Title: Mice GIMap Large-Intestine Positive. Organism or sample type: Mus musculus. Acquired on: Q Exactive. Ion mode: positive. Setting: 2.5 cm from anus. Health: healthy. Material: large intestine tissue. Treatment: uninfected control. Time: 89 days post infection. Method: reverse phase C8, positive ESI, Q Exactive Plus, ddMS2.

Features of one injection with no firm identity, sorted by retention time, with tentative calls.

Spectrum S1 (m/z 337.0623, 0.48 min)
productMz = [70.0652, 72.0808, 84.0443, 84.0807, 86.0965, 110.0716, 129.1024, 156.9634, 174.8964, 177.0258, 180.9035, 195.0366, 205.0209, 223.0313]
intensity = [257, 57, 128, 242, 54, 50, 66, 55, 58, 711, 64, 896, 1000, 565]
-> Precursor loses C5H8O4 to 205.0209. Fragments with one fitting formula: 129.1024 C6H13N2O+, 110.0716 C5H8N3+, 86.0965 C5H12N+, 84.0807 C5H10N+, 84.0443 C4H6NO+, 72.0808 C4H10N+, 70.0652 C4H8N+. Candidate ion formulas, none certain: C9H13N4O10+, score 0.47.

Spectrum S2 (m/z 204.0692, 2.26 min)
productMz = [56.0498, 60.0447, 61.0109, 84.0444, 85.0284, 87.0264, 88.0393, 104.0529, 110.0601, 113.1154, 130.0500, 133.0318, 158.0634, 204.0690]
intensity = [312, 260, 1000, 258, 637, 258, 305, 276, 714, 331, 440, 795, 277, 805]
assignment = ["C3H6N+", "C2H6NO+", "C2H5S+", "C4H6NO+", "C4H5O2+", "C4H7S+", "C3H6NO2+", "C4H10NS+", "C6H8NO+ loss of C2H6O2S", "", "C5H8NO3+ loss of C3H6S", "C5H9O2S+ loss of C3H5NO", "C7H12NOS+ loss of CH2O2", "precursor"]
-> Ion formula probably C8H14NO3S+.

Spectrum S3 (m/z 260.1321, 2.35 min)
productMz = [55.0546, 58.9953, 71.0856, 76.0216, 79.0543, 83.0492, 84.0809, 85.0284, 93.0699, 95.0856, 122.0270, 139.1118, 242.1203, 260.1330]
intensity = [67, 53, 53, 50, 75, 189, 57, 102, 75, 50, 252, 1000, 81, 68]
assignment = ["C4H7+", "C2H3S+", "C5H11+", "C2H6NS+", "C6H7+", "C5H7O+", "C5H10N+", "C4H5O2+", "C7H9+", "C7H11+", "C3H8NO2S+", "C9H15O+", "C12H20NO2S+ loss of H2O", "precursor"]
-> Ion C12H22NO3S+, likely [M+H]+ of C12H21NO3S; structure open.

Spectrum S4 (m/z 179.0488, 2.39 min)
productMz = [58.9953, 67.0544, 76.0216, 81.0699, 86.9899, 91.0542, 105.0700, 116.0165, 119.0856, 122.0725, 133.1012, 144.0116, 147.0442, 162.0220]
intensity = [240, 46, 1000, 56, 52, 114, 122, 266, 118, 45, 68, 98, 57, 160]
assignment = ["C2H3S+", "C5H7+", "C2H6NS+", "", "C3H3OS+ loss of C2H8N2O2", "", "", "C4H6NOS+ loss of CH5NO2", "", "", "", "C5H6NO2S+ loss of H2O + NH3", "", "C5H8NO3S+ loss of NH3"]
-> [M+H]+ of C5H10N2O3S; probably Cys-gly, NC(CS)C(=O)NCC(=O)O or a near isomer.
Possible structures for C5H10N2O3S [M+H]+ (probability): Cys-gly, NC(CS)C(=O)NCC(=O)O: 0.87 | something else: 0.13

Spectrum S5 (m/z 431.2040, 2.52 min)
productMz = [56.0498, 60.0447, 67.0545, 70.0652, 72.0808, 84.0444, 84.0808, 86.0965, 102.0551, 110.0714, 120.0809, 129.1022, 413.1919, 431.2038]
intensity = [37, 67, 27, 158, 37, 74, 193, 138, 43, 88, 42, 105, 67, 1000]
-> Candidate ion formulas, none certain: C20H27N6O5+, score 0.71; C19H31N2O9+, score 0.13. If right, neutral C20H26N6O5, [M+H]+. If C20H27N6O5+: fragments: 413.1919 C20H25N6O4+, 129.1022 C6H13N2O+, 120.0809 C8H10N+, 110.0714 C5H8N3+, 102.0551 C4H8NO2+, 86.0965 C5H12N+, 84.0808 C5H10N+, 84.0444 C4H6NO+, 72.0808 C4H10N+, 70.0652 C4H8N+, 67.0545 C5H7+, 60.0447 C2H6NO+, 56.0498 C3H6N+.

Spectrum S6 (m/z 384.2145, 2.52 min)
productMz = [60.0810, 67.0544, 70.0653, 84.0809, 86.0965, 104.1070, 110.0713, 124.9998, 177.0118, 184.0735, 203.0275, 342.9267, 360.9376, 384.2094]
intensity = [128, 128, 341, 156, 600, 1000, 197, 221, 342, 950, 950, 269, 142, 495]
assignment = ["C3H10N+", "C5H7+", "C4H8N+", "C5H10N+", "C5H12N+", "C5H14NO+", "", "C2H6O4P+", "", "C5H15NO4P+", "", "", "", ""]
-> Tentatively the lipid LPC 8:0 (C16H34NO7P, [M+H]+).

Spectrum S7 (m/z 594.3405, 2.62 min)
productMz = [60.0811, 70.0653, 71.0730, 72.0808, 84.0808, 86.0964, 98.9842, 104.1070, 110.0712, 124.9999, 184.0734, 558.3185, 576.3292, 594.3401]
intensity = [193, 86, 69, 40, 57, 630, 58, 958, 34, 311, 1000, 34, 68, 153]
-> Candidate ion formulas, none certain: C28H53NO10P+, score 0.75; C33H49NNaO7+, score 0.20. If right, neutral C28H52NO10P, [M+H]+. If C28H53NO10P+: assigned ions: 576.3292 C28H51NO9P+, 184.0734 C5H15NO4P+, 124.9999 C2H6O4P+, 104.1070 C5H14NO+, 98.9842 H4O4P+, 86.0964 C5H12N+, 84.0808 C5H10N+, 72.0808 C4H10N+, 70.0653 C4H8N+, 60.0811 C3H10N+.

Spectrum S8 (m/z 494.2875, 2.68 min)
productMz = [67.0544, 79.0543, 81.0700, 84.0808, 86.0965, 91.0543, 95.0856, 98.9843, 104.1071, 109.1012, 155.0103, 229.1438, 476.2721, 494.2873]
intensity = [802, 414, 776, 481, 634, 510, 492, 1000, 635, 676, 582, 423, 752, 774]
assignment = ["C5H7+", "C6H7+", "C6H9+", "C5H10N+", "C5H12N+", "C7H7+", "C7H11+", "H4O4P+", "C5H14NO+", "C8H13+", "C3H8O5P+", "C12H21O4+", "", "precursor"]
-> Tentatively the lipid LPE 18:2;O (C23H44NO8P, [M+H]+).

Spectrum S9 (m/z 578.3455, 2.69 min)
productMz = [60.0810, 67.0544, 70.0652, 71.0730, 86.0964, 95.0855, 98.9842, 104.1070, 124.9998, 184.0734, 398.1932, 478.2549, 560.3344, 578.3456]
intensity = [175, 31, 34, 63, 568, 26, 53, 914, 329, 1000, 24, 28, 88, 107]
assignment = ["C3H10N+", "", "", "", "C5H12N+", "", "H4O4P+", "C5H14NO+", "C2H6O4P+", "C5H15NO4P+", "", "", "C28H51NO8P+ loss of H2O", "precursor"]
-> Probably PC 20:2;O, C28H52NO9P, as [M+H]+.

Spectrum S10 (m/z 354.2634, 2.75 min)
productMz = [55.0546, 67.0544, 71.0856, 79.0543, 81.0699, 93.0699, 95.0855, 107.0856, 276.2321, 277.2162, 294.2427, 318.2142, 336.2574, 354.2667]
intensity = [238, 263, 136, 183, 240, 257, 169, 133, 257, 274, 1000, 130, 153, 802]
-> Precursor loses C2H4O2 to 294.2427. Candidate ion formulas, none certain: C20H36NO4+, score 0.84. If C20H36NO4+: fragments: 294.2427 C18H32NO2+, 277.2162 C18H29O2+, 276.2321 C18H30NO+, 107.0856 C8H11+, 95.0855 C7H11+, 93.0699 C7H9+, 81.0699 C6H9+, 79.0543 C6H7+, 71.0856 C5H11+, 67.0544 C5H7+, 55.0546 C4H7+.

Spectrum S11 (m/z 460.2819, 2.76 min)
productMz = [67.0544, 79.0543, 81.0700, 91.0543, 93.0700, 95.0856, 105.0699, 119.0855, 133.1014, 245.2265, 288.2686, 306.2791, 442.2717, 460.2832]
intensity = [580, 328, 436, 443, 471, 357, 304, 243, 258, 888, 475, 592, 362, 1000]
assignment = ["C5H7+", "C6H7+", "C6H9+", "C7H7+", "C7H9+", "C7H11+", "C8H9+", "C9H11+", "C10H13+", "C18H29+", "C20H34N+", "C20H36NO+", "C23H41NO5P+ loss of H2O", "precursor"]
-> Probably LPE O-18:4, C23H42NO6P, as [M+H]+.

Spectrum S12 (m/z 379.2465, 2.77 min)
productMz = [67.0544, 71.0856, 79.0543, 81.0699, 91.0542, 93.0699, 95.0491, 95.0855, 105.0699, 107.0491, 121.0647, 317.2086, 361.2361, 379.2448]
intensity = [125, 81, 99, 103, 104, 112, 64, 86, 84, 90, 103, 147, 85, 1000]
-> Precursor loses H2O to 361.2361. Fragments with one fitting formula: 121.0647 C8H9O+, 107.0491 C7H7O+, 105.0699 C8H9+, 95.0855 C7H11+, 95.0491 C6H7O+, 93.0699 C7H9+, 91.0542 C7H7+, 81.0699 C6H9+, 79.0543 C6H7+, 71.0856 C5H11+, 67.0544 C5H7+.

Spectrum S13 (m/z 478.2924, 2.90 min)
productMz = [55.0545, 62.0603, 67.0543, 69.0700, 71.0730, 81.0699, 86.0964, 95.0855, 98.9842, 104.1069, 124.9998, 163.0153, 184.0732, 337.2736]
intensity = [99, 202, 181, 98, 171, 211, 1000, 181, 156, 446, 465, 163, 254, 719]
assignment = ["C4H7+", "C2H8NO+", "C5H7+", "C5H9+", "", "C6H9+", "C5H12N+", "C7H11+", "H4O4P+", "C5H14NO+", "C2H6O4P+", "C5H8O4P+", "C5H15NO4P+", "C21H37O3+"]
-> Ion formula probably C23H45NO7P+. Class: Glycerophospholipids.

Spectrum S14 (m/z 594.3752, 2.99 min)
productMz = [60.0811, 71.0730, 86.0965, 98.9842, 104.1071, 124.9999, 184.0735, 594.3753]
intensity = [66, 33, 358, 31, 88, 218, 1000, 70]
assignment = ["C3H10N+", "", "C5H12N+", "", "C5H14NO+", "C2H6O4P+", "C5H15NO4P+", "precursor"]
-> Probably PC 21:1;O, C29H57NO9P, as [M]+.

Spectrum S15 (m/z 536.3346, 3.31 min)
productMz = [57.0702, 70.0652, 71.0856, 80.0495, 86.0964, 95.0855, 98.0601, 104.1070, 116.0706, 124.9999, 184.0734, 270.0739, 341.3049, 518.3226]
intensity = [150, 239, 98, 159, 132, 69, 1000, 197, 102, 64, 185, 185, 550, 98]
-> Candidate ion formulas, none certain: C26H51NO8P+, score 0.71; C31H47NNaO5+, score 0.22. If right, neutral C26H50NO8P, [M+H]+. If C26H51NO8P+: fragment formulas: 518.3226 C26H49NO7P+, 341.3049 C21H41O3+, 270.0739 C8H17NO7P+, 184.0734 C5H15NO4P+, 124.9999 C2H6O4P+, 116.0706 C5H10NO2+, 104.1070 C5H14NO+, 98.0601 C5H8NO+, 95.0855 C7H11+, 86.0964 C5H12N+, 80.0495 C5H6N+, 71.0856 C5H11+, 70.0652 C4H8N+, 57.0702 C4H9+.
